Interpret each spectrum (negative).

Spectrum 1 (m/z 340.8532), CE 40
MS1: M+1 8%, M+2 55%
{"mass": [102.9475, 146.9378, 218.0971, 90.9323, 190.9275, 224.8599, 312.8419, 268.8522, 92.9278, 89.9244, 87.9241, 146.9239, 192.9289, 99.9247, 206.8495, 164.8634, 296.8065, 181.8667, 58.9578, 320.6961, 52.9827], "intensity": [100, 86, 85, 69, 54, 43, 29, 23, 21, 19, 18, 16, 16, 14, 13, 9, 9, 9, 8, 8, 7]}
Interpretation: Likely inorganic or metal-containing ion. Estimated probability 0.80. RT = 65 s

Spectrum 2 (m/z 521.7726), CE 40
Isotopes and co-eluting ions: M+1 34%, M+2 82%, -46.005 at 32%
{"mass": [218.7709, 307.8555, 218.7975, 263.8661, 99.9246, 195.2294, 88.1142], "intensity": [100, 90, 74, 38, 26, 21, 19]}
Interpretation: Likely inorganic or metal-containing ion. Estimated probability 0.80. RT = 65 s

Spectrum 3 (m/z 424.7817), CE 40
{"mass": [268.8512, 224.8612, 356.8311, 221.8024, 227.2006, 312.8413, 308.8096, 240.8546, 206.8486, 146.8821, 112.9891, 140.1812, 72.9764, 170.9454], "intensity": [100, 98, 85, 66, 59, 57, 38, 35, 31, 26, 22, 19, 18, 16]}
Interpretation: Likely inorganic or metal-containing ion. Estimated probability 0.80. The spectrum may be mixed. RT = 65 s

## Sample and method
Organism: Edwardsiella tarda
Instrument: Agilent 6470A
Time: 5 h
Strain: ATCC 15947
Treatment: exogenous L-arginine
Medium: M9 minimal medium
Material: Bacterial cells
Sample: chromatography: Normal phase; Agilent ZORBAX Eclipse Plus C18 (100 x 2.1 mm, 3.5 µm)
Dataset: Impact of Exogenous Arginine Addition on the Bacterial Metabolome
